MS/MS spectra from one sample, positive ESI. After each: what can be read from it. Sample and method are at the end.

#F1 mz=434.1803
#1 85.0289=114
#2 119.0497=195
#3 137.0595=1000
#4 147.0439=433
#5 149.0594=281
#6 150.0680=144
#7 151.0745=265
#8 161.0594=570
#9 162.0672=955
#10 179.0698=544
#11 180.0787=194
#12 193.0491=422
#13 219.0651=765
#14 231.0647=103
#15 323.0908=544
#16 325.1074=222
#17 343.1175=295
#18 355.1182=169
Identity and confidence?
Tentative composition C22H28NO8+. Observed at 3.8 min.
Annotated peaks: 85.0289 C4H5O2+; 119.0497 C8H7O+; 137.0595 C8H9O2+; 147.0439 C9H7O2+; 149.0594 C9H9O2+; 150.0680 C9H10O2+•; 151.0745 C9H11O2+; 161.0594 C10H9O2+; 162.0672 C10H10O2+•; 179.0698 C10H11O3+; 180.0787 C10H12O3+•; 193.0491 C10H9O4+; 219.0651 C12H11O4+; 231.0647 C13H11O4+; 323.0908 C19H15O5+; 325.1074 C19H17O5+; 343.1175 C19H19O6+ (C3H9NO2 lost); 355.1182 C20H19O6+ (C2H9NO2 lost)

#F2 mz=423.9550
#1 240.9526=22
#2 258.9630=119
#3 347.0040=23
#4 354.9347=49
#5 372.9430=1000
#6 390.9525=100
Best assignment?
Reads as inorganic or metal-containing ion. Observed at 1.7 min.

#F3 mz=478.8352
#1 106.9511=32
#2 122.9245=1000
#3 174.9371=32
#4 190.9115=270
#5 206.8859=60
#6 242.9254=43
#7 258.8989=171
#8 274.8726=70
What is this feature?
Reads as inorganic or metal-containing ion. Observed at 1.8 min.

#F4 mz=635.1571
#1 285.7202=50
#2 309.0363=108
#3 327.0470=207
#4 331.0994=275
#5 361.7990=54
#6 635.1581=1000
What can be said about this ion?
C27H32NaO16+; most likely C27H32O16 as [M+Na]+. No structure assigned. Observed at 3.7 min.
Annotated peaks: 309.0363 C15H10NaO6+; 327.0470 C15H12NaO7+; 331.0994 C12H20NaO9+; 635.1581 precursor
Ranked candidates for C27H32O16 [M+Na]+: CC1OC(OCC2OC(OC3=C(c4ccc(O)c(O)c4)Oc4cc(O)cc(O)c4C3O)C(O)C(O)C2O)C(O)C(O)C1O, p=0.28; CC1OC(OCC2OC(Oc3cc(O)c4c(c3)OC(c3ccc(O)c(O)c3)C(O)C4=O)C(O)C(O)C2O)C(O)C(O)C1O, p=0.04; CC1OC(OC2C(=O)c3c(O)cc(O)cc3OC2c2ccc(O)c(O)c2)C(O)C(O)C1OC1OC(CO)C(O)C(O)C1O, p=0.04; something else, p=0.64

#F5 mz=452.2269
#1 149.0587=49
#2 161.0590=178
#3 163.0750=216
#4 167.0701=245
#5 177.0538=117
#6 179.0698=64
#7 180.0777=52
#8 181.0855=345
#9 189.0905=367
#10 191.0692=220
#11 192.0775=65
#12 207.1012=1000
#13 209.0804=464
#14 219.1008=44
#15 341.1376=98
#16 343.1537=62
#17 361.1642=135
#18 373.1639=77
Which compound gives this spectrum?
C23H34NO8+; most likely C23H30O8 as [M+NH4]+. No structure assigned. Observed at 3.1 min.
Annotated peaks: 161.0590 C10H9O2+; 163.0750 C10H11O2+; 167.0701 C9H11O3+; 179.0698 C10H11O3+; 181.0855 C10H13O3+; 189.0905 C12H13O2+; 207.1012 C12H15O3+; 209.0804 C11H13O4+; 219.1008 C13H15O3+; 341.1376 C20H21O5+; 343.1537 C20H23O5+; 361.1642 C20H25O6+ (C3H9NO2 lost); 373.1639 C21H25O6+ (C2H9NO2 lost)

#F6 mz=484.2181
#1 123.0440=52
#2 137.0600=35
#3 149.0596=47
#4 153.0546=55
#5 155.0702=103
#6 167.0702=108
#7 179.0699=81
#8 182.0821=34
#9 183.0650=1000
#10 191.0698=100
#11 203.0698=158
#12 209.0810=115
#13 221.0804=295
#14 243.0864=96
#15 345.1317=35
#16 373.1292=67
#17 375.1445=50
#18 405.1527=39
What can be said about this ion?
Tentative composition C23H34NO10+. Observed at 1.9 min.
Annotated peaks: 123.0440 C7H7O2+; 149.0596 C9H9O2+; 153.0546 C8H9O3+; 155.0702 C8H11O3+; 167.0702 C9H11O3+; 179.0699 C10H11O3+; 183.0650 C9H11O4+; 191.0698 C11H11O3+; 203.0698 C12H11O3+; 209.0810 C11H13O4+; 221.0804 C12H13O4+; 243.0864 C11H15O6+; 373.1292 C20H21O7+; 375.1445 C20H23O7+

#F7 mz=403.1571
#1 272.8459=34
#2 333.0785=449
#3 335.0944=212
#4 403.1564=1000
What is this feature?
Likely C=CC(C)(C)OC1OC(COC2OCC(O)(CO)C2O)C(O)C(O)C1O or a close isomer (C16H28O10, [M+Na]+). Observed at 3.4 min.
Annotated peaks: 333.0785 C11H18NaO10+ (C5H10 lost); 335.0944 C11H20NaO10+ (C5H8 lost); 403.1564 precursor
Ranked candidates for C16H28O10 [M+Na]+: C=CC(C)(C)OC1OC(COC2OCC(O)(CO)C2O)C(O)C(O)C1O, p=0.42; something else, p=0.58

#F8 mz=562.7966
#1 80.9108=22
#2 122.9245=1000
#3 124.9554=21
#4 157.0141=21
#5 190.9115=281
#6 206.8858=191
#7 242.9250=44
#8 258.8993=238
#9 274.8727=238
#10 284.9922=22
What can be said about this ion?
Reads as inorganic or metal-containing ion. Observed at 1.8 min.

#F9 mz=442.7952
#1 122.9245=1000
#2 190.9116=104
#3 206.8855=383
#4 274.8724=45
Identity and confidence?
Reads as inorganic or metal-containing ion. Observed at 1.8 min.

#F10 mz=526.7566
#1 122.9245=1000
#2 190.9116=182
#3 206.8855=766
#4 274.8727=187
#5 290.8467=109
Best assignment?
Reads as inorganic or metal-containing ion. Observed at 1.8 min.

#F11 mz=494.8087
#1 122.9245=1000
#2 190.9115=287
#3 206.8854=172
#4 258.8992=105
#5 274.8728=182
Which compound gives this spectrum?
Reads as inorganic or metal-containing ion. Observed at 1.8 min.

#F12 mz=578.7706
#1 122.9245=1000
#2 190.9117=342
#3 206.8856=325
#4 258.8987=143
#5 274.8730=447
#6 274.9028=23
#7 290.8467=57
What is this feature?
Reads as inorganic or metal-containing ion. Observed at 1.8 min.

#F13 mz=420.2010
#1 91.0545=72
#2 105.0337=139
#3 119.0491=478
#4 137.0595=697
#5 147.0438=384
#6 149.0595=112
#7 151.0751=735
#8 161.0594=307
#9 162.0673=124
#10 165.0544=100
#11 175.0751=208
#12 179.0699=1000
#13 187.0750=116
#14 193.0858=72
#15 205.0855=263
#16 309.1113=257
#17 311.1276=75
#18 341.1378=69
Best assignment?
Tentative composition C22H30NO7+. Observed at 4.0 min.
Annotated peaks: 91.0545 C7H7+; 105.0337 C7H5O+; 119.0491 C8H7O+; 137.0595 C8H9O2+; 147.0438 C9H7O2+; 149.0595 C9H9O2+; 151.0751 C9H11O2+; 161.0594 C10H9O2+; 162.0673 C10H10O2+•; 165.0544 C9H9O3+; 175.0751 C11H11O2+; 179.0699 C10H11O3+; 187.0750 C12H11O2+; 193.0858 C11H13O3+; 205.0855 C12H13O3+; 309.1113 C19H17O4+; 311.1276 C19H19O4+; 341.1378 C20H21O5+ (C2H9NO2 lost)

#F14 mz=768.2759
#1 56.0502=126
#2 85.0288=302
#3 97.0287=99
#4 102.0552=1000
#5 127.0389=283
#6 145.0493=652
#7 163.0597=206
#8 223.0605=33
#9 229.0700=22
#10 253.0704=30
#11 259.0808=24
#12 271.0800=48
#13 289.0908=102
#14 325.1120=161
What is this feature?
Tentative composition C28H50NO23+. Observed at 1.8 min.
Annotated peaks: 56.0502 C3H6N+; 85.0288 C4H5O2+; 97.0287 C5H5O2+; 102.0552 C4H8NO2+; 127.0389 C6H7O3+; 145.0493 C6H9O4+; 163.0597 C6H11O5+; 289.0908 C12H17O8+; 325.1120 C12H21O10+

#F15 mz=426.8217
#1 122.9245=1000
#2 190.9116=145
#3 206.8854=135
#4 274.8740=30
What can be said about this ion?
Reads as inorganic or metal-containing ion. Observed at 1.8 min.

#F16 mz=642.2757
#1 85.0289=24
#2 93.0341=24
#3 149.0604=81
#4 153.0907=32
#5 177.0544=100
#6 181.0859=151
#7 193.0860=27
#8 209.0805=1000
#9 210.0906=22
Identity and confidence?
C30H44NO14+; most likely C30H40O14 as [M+NH4]+. No structure assigned. Observed at 1.9 min.
Annotated peaks: 149.0604 C9H9O2+; 177.0544 C10H9O3+; 181.0859 C10H13O3+; 209.0805 C11H13O4+

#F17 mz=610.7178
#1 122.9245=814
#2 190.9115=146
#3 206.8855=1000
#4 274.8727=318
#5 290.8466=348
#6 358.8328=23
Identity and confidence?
Reads as inorganic or metal-containing ion. Observed at 1.8 min.

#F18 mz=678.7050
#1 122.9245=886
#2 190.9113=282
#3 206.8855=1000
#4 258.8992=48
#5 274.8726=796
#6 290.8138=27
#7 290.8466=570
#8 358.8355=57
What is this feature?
Reads as inorganic or metal-containing ion. Observed at 1.8 min.

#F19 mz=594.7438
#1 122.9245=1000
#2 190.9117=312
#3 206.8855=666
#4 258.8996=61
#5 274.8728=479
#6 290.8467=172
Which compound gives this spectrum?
Reads as inorganic or metal-containing ion. Observed at 1.8 min.

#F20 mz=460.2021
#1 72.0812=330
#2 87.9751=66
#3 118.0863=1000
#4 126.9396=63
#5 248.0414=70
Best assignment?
By mass alone: 118.0863 C5H12NO2+, 72.0812 C4H10N+. Tentative formulas, best first: C17H34NO13+ 0.67. Observed at 1.9 min.

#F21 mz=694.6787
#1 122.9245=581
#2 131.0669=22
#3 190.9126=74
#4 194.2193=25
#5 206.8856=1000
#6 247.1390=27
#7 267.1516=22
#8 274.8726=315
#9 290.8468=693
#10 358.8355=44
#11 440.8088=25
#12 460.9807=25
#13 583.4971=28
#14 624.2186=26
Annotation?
Reads as inorganic or metal-containing ion. Observed at 1.8 min.

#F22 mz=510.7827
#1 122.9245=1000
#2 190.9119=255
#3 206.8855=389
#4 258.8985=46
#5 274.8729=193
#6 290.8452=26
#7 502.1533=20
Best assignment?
Reads as inorganic or metal-containing ion. Observed at 1.8 min.

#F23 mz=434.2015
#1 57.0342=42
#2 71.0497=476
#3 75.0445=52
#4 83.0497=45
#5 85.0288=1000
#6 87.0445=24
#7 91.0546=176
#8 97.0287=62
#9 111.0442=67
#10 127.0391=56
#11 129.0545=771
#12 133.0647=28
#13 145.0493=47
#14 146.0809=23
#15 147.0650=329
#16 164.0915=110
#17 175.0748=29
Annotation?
[M+NH4]+ of C19H28O10; a weak lead is CC1OC(OC2C(OCc3ccccc3)OC(CO)C(O)C2O)C(O)C(O)C1O or something close to it. Likely class: Organooxygen compounds. Observed at 3.9 min.
Annotated peaks: 57.0342 C3H5O+; 71.0497 C4H7O+; 75.0445 C3H7O2+; 83.0497 C5H7O+; 85.0288 C4H5O2+; 91.0546 C7H7+; 97.0287 C5H5O2+; 111.0442 C6H7O2+; 127.0391 C6H7O3+; 129.0545 C6H9O3+; 145.0493 C6H9O4+; 147.0650 C6H11O4+; 164.0915 C6H14NO4+
Ranked candidates for C19H28O10 [M+NH4]+: hydrangeifolin I, CC1OC(OCC2OC(OCc3ccccc3)C(O)C(O)C2O)C(O)C(O)C1O, p=0.15; CC1OC(OC2C(OCc3ccccc3)OC(CO)C(O)C2O)C(O)C(O)C1O, p=0.12; something else, p=0.73

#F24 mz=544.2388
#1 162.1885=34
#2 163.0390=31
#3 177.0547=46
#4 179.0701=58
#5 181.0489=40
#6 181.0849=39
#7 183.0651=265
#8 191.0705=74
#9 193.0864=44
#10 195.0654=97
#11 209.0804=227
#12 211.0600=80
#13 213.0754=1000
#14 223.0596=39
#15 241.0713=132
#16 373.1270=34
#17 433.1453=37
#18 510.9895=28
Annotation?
Tentative composition C25H38NO12+. Observed at 1.9 min.
Annotated peaks: 177.0547 C10H9O3+; 179.0701 C10H11O3+; 183.0651 C9H11O4+; 191.0705 C11H11O3+; 193.0864 C11H13O3+; 195.0654 C10H11O4+; 209.0804 C11H13O4+; 211.0600 C10H11O5+; 213.0754 C10H13O5+; 241.0713 C11H13O6+
Ranked candidates for C25H34O12 [M+NH4]+: C=CC1C(OC2OC(CO)C(O)C(O)C2O)OC=C(C(=O)OC2CC3CC(=O)OCC3C2C)C1CC=O, p=0.05; COc1cc(C=CC(=O)OC2C(C)OC(OC3C(C)OC(O)C4OC(C)(C)OC34)C(O)C2O)ccc1O, p=0.05; something else, p=0.90

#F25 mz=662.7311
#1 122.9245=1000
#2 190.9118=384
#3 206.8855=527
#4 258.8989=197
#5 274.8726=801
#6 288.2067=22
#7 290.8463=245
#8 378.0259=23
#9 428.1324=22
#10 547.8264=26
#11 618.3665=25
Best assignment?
Reads as inorganic or metal-containing ion. Observed at 1.8 min.

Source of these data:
Organism or sample type: Clivia miniata
Mass spectrometer: Orbitrap Fusion
Setting: botanical garden, adult live plants
Material: stem
Title: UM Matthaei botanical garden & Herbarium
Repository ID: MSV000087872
